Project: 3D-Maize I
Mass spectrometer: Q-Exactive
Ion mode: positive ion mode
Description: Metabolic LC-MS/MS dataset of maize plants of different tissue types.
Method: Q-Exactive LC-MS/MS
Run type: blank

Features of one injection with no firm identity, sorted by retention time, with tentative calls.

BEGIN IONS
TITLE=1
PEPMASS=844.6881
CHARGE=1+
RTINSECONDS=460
81.0712 10 C6H9+
83.0869 7 C6H11+
93.0713 9 C7H9+
95.0860 13 C7H11+
97.1027 7
102.0690 8
105.0713 7 C8H9+
109.1027 6 C8H13+
117.0926 7
119.0871 9
121.1029 7
133.1029 8
184.0736 11 C9H12O4+•
245.2303 8
262.2527 60 C18H32N+
263.2392 9 C18H31O+
263.2611 12
280.2634 52 C18H34NO+
281.2673 11
298.2741 24 C18H36NO2+
384.3912 8
646.6132 19 C42H80NO3+
647.6230 11
664.6242 100 C42H82NO4+
665.6270 61 C46H81O2+
666.6407 7 C42H84NO4+
682.6330 31 C42H84NO5+
683.6378 16 C46H83O3+
END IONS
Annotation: Tentatively the lipid HexCer 42:1;O4 (C48H93NO10, [M+H]+). Estimated probability 0.61.

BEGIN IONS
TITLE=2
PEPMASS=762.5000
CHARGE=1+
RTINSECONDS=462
81.0705 18 C6H9+
83.0869 7 C6H11+
86.0969 15 C5H12N+
93.0705 6 C7H9+
95.0861 19 C7H11+
109.1016 9 C8H13+
120.9663 86
123.1173 6 C9H15+
125.0015 5
164.0082 48 C2H8NNaO4P+
184.0733 100
185.0769 32
186.0776 26
306.2785 9
328.2624 9 C20H35NNaO+
337.2738 22
338.2830 5
359.2620 6
426.2376 32 C20H38NNaO5P+
427.2416 7
457.2326 25 C21H39NaO7P+
573.5002 5
575.5033 47
599.5128 5
621.4860 19 C39H66NaO4+
622.4871 14
719.4677 8 C39H69NaO8P+
762.4946 14
END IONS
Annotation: Tentative composition C41H74NNaO8P+. This scan alone may not settle the call. Estimated probability 0.55.

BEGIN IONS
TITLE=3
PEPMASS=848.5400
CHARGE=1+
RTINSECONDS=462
81.0705 7 C6H9+
86.0970 41 C5H12N+
95.0870 9 C7H11+
109.1028 5
146.9818 100 C2H5NaO4P+
184.0737 9
575.5020 12
576.5180 6 C40H66NO+
597.4852 45
598.4905 18
721.4779 33 C39H71NaO8P+
722.4810 15
780.5511 76
781.5531 42
782.5654 7
END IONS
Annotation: Tentative composition C45H80NNaO10P+. Another ion of the same compound would help confirm this. Estimated probability 0.84.

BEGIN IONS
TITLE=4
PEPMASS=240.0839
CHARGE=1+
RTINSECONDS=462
86.0614 4
87.0446 62 C4H7O2+
158.0812 26 C7H12NO3+
172.0760 4
172.0967 100 C8H14NO3+
173.1003 12
END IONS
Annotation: Ion C9H15NNaO5+, likely [M+Na]+ of C9H15NO5; structure open. Class: Carboxylic acids and derivatives. Another ion of the same compound would help confirm this. Estimated probability 0.89.

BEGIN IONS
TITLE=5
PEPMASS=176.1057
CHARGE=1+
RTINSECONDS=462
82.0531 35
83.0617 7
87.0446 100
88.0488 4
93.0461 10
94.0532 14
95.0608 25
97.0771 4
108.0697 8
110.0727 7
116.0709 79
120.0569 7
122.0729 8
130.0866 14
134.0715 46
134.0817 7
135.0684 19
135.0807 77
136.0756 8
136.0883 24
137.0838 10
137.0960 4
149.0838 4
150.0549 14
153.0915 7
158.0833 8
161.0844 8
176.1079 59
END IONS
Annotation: Tentative composition C11H14NO+. Some main peaks are unassigned, so the spectrum may be mixed.

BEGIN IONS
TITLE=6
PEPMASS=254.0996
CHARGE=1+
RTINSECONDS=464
86.0607 3
87.0446 52 C4H7O2+
101.0602 6 C5H9O2+
172.0968 100 C8H14NO3+
173.1004 10
186.1124 8 C9H16NO3+
194.0789 6 C8H13NNaO3+
254.0994 13 C10H17NNaO5+ (precursor)
END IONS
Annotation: [M+Na]+ of C10H17NO5; best candidate, uncertain: 2-[acetyl(2-acetyloxyethyl)amino]ethyl acetate, CC(=O)OCCN(CCOC(C)=O)C(C)=O. Estimated probability 0.65.
Possible structures for C10H17NO5 [M+Na]+ (probability): 0.65 2-[acetyl(2-acetyloxyethyl)amino]ethyl acetate, CC(=O)OCCN(CCOC(C)=O)C(C)=O; 0.35 none of these

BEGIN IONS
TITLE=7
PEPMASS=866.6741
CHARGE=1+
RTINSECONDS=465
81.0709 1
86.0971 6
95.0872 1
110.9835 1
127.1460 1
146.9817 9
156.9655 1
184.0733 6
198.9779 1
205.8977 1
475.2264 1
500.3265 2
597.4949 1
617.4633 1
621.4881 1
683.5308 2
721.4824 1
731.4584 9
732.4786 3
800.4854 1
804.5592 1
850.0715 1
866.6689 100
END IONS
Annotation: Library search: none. No formula scored well. By mass alone: 86.0971 C5H12N+, 81.0709 C6H9+.

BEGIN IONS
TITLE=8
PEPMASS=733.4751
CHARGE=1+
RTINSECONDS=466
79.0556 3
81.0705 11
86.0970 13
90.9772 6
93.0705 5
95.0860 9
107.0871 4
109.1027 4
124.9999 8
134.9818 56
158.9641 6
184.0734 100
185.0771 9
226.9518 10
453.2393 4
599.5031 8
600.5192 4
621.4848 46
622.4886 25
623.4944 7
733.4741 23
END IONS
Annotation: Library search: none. No formula scored well. By mass alone: 95.0860 C7H11+, 86.0970 C5H12N+, 81.0705 C6H9+.

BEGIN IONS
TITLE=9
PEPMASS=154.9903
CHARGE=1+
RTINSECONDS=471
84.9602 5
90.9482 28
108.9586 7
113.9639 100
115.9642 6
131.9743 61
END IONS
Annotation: Reads as inorganic or metal-containing ion. Estimated probability 0.80.

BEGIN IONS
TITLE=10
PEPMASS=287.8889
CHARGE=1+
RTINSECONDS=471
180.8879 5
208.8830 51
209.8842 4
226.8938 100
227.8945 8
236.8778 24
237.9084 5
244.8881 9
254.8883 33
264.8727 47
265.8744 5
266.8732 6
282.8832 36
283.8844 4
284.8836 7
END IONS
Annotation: Reads as inorganic or metal-containing ion. Estimated probability 0.80.

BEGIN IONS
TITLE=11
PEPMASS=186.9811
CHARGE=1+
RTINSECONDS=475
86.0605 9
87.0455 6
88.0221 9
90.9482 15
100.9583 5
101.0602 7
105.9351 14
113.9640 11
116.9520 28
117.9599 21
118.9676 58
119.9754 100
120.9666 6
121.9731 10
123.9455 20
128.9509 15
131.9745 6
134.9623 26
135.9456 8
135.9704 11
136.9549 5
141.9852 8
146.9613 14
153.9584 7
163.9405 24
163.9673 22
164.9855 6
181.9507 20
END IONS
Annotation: Reads as inorganic or metal-containing ion. Estimated probability 0.80.

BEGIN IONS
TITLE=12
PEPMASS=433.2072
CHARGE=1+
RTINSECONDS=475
83.0505 7 C5H7O+
90.9779 4
111.0458 12
155.0702 100 C8H11O3+
156.0759 12
173.0834 19
199.0990 3
217.1070 22 C10H17O5+
220.9359 5
264.8762 4
282.8855 4
336.8076 3
345.1588 3
389.1869 9
433.2073 45 C20H33O10+ (precursor)
END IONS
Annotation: [2M+H]+ of C10H16O5; best candidate, uncertain: Lactone G (AA-DEG), O=C1CCCCC(=O)OCCOCCO1. Another ion of the same compound would help confirm this. Estimated probability 0.57.

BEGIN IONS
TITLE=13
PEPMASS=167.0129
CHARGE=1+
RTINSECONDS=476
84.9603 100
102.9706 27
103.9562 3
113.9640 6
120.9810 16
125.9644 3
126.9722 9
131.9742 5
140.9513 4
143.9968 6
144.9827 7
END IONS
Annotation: Reads as inorganic or metal-containing ion. Estimated probability 0.80.

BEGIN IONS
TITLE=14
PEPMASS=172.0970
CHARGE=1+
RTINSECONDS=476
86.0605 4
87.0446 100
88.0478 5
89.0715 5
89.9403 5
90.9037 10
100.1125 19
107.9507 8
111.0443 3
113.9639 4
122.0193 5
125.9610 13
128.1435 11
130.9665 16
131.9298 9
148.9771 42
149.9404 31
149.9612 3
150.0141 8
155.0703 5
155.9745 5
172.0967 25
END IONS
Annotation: Ion C8H14NO3+, likely [M+H]+ of C8H13NO3; structure open.

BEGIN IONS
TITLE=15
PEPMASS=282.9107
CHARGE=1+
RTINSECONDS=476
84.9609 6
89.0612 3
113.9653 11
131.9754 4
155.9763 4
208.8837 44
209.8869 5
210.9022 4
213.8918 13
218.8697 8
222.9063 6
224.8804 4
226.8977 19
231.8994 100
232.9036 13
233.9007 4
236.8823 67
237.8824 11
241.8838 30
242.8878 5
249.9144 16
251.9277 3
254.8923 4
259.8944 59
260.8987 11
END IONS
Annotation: Reads as inorganic or metal-containing ion. Estimated probability 0.80.

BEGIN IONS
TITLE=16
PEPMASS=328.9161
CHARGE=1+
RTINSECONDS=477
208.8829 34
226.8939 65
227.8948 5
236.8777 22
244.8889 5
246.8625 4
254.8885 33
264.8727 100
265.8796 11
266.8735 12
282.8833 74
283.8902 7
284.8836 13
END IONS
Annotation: Reads as inorganic or metal-containing ion. Estimated probability 0.80.

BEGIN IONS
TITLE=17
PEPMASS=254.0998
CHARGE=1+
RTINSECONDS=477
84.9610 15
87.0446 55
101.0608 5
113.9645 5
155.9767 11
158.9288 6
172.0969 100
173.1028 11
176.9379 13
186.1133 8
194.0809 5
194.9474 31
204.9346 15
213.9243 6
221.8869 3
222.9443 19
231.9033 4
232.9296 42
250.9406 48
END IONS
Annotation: [M+Na]+ of C10H17NO5; best candidate, uncertain: 2-[acetyl(2-acetyloxyethyl)amino]ethyl acetate, CC(=O)OCCN(CCOC(C)=O)C(C)=O. Some main peaks are unassigned, so the spectrum may be mixed.

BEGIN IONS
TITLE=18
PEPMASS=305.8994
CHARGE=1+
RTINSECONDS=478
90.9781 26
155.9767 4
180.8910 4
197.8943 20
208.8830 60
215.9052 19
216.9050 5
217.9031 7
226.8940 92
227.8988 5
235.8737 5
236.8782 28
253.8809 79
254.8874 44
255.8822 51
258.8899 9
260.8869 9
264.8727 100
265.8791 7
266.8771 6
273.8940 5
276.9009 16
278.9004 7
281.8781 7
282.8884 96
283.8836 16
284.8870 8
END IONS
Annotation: Reads as inorganic or metal-containing ion. Estimated probability 0.80.

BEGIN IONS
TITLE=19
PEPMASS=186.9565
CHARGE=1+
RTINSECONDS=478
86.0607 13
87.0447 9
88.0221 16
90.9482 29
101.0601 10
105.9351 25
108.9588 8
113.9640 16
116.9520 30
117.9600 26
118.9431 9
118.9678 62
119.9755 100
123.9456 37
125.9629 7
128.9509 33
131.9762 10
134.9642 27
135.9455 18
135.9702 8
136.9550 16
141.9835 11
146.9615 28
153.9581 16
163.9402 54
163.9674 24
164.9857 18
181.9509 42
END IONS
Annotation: Reads as inorganic or metal-containing ion. Estimated probability 0.80.
